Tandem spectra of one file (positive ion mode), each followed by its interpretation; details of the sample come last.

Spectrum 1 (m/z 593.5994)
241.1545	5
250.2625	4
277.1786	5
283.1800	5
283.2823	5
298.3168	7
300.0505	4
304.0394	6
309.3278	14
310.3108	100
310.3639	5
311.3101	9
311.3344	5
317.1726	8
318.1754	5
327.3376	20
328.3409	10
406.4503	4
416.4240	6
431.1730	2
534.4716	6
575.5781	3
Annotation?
[M+H]+ of C38H76N2O2; a weak lead is CCCCCCCCCCCCCCCCCC(=O)NCCNC(=O)CCCCCCCCCCCCCCCCC or something close to it. This scan alone may not settle the call. Observed at 11.6 min.
Structure candidates for C38H76N2O2 [M+H]+, most likely first: 52% CCCCCCCCCCCCCCCCCC(=O)NCCNC(=O)CCCCCCCCCCCCCCCCC; 6% CC(C)CCCCCCCCCCCCCCC(=O)NCCNC(=O)CCCCCCCCCCCCCCC(C)C; 42% something else

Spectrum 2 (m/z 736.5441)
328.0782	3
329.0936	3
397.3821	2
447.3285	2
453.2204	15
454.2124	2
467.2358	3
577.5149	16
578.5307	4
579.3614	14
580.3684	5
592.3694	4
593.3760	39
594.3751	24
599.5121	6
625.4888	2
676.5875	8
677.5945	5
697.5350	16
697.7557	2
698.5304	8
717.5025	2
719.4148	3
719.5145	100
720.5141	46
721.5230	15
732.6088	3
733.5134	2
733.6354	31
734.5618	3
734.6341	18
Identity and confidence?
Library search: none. Tentative formulas, best first: C53H70NO+ (68% of fragment height). If right, neutral C53H66O, [M+NH4]+. Under C53H70NO+: assigned ions: 720.5141 C52H66NO+, 719.5145 C53H67O+, 594.3751 C43H48NO+, 593.3760 C44H49O+. Observed at 11.8 min.

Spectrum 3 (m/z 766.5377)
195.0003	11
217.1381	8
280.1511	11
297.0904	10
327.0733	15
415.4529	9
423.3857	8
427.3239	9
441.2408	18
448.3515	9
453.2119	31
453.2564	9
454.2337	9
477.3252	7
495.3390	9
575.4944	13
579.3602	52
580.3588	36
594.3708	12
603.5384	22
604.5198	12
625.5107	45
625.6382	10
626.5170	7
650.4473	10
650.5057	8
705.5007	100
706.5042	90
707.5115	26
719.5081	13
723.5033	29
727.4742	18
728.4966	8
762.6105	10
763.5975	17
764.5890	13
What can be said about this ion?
Ion formula probably C43H77NO8P+. Some main peaks are unassigned, so the spectrum may be mixed. Observed at 11.7 min.

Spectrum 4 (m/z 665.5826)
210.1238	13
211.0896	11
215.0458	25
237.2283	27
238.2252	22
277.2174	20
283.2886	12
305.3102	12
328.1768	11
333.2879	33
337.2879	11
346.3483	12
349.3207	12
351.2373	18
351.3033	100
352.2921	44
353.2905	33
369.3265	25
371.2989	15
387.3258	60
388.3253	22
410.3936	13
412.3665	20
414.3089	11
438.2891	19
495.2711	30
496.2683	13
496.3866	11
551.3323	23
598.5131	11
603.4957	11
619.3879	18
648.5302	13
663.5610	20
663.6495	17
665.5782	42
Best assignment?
Ion formula C40H77N2O5+; adduct and structure open. This scan alone may not settle the call. Observed at 11.6 min.

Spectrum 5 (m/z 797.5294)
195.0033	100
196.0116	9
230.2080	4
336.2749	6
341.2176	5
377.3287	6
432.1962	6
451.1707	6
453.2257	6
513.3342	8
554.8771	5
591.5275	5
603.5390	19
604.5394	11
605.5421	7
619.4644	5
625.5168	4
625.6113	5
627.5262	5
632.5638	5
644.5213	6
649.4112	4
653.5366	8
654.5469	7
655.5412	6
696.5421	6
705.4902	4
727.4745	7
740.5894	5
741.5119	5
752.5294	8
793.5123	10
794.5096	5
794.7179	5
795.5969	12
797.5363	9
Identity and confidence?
Fragment formulas: 513.3342 C28H50O6P+, 453.2257 C20H38O9P+, 195.0033 C3H9NaO6P+. Ion C42H79NaO10P+, likely [M+Na]+ of C42H79O10P; structure open. Likely class: Glycerophospholipids. Observed at 11.7 min.

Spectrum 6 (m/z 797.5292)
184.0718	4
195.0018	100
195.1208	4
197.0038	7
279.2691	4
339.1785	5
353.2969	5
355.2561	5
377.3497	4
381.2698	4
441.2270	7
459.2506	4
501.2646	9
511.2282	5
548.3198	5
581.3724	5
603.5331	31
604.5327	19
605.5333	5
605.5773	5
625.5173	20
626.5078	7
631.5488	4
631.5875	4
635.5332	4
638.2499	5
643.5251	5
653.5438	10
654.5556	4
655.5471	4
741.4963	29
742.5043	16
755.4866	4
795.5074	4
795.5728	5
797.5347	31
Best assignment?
Fragment formulas: 643.5251 C39H72NaO5+, 459.2506 C23H40O7P+, 195.0018 C3H9NaO6P+. Ion formula probably C42H79NaO10P+. Observed at 12.0 min.

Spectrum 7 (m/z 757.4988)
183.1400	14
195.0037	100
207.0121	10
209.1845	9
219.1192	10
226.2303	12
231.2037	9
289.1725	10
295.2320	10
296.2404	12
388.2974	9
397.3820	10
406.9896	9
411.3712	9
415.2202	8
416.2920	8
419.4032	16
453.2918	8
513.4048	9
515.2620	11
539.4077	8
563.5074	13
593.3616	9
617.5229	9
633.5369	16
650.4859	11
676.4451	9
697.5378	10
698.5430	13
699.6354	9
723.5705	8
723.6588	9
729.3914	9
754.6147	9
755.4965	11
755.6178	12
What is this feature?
Ion formula probably C39H75NaO10P+. Observed at 11.8 min.

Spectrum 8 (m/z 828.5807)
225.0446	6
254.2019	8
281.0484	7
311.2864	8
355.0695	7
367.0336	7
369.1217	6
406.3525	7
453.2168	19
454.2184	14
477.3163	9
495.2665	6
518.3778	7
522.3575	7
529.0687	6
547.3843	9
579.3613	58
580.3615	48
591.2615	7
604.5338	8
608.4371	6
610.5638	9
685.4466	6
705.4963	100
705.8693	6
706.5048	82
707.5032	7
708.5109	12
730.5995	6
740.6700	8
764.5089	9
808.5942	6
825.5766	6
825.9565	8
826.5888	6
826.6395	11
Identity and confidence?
Reads as siloxane background ion. This scan alone may not settle the call. Observed at 11.4 min.

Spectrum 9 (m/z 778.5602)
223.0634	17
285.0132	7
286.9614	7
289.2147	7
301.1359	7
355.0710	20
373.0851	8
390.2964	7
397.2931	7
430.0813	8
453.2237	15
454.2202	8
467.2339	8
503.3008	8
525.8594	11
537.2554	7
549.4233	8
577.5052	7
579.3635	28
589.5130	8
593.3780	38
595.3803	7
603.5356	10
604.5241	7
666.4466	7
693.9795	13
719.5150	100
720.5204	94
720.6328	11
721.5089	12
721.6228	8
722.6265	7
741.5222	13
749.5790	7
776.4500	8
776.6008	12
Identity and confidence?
Ion formula probably C41H81NO10P+. This ion alone may not settle the call. Observed at 11.9 min.

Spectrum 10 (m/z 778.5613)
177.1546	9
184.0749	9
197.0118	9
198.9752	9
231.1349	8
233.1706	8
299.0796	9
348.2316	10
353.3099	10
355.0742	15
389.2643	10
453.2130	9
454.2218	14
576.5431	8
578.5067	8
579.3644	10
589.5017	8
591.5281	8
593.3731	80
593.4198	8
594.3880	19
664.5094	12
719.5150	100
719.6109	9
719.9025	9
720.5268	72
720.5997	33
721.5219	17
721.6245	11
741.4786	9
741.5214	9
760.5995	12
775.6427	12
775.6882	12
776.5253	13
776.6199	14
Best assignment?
Ion formula probably C41H81NO10P+. This scan alone may not settle the call. Observed at 11.9 min.

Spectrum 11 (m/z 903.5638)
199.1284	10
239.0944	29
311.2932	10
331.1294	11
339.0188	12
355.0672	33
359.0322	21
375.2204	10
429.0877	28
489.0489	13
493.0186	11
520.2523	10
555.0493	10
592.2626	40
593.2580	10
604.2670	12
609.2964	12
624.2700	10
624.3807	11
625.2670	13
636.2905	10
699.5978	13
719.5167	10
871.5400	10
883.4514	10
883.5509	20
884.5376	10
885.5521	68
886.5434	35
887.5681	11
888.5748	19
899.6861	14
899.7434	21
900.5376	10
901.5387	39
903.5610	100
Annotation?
Ion formula C55H75N4O7+; adduct and structure open. This scan alone may not settle the call. Observed at 11.7 min.

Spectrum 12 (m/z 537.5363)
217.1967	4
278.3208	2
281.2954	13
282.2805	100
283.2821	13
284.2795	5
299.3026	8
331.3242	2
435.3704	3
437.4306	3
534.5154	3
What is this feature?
Ion formula C34H69N2O2+; adduct and structure open. This scan alone may not settle the call. Observed at 11.4 min.

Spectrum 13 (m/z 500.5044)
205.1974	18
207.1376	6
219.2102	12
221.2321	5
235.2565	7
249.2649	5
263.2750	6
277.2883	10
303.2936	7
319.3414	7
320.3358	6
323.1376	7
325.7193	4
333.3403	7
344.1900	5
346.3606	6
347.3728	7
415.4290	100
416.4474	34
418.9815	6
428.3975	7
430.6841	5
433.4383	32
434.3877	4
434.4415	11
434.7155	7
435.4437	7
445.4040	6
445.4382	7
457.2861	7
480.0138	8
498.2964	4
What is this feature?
Ion formula probably C31H66NO3+. Observed at 11.5 min.

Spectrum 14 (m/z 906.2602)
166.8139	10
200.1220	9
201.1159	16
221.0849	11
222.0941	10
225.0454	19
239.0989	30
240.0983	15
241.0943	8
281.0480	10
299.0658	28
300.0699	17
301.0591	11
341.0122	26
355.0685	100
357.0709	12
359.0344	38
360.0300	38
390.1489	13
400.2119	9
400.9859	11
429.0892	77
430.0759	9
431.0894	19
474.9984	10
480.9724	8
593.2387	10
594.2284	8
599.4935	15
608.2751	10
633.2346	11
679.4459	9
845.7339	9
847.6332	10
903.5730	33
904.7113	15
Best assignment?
Reads as siloxane background ion. This scan alone may not settle the call. Observed at 11.5 min.

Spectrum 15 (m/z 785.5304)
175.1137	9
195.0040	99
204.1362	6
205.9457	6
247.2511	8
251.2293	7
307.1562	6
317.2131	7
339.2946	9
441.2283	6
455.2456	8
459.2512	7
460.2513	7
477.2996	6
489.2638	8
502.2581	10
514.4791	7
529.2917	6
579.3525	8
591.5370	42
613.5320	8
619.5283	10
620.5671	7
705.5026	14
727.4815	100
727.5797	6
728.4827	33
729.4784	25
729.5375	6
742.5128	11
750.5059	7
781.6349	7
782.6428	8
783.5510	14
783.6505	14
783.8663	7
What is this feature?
Ion formula probably C41H79NaO10P+. Observed at 11.6 min.

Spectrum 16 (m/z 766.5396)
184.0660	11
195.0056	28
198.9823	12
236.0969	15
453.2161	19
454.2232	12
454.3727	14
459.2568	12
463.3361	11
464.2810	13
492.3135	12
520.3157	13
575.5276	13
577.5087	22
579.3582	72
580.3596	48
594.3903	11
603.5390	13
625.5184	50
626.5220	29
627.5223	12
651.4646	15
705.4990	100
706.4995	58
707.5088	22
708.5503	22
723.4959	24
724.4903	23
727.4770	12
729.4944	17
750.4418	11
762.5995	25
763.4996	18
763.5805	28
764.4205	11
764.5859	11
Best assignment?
Ion formula probably C43H77NO8P+. This scan alone may not settle the call. Observed at 11.7 min.

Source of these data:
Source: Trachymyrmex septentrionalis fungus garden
MS platform: maXis
Study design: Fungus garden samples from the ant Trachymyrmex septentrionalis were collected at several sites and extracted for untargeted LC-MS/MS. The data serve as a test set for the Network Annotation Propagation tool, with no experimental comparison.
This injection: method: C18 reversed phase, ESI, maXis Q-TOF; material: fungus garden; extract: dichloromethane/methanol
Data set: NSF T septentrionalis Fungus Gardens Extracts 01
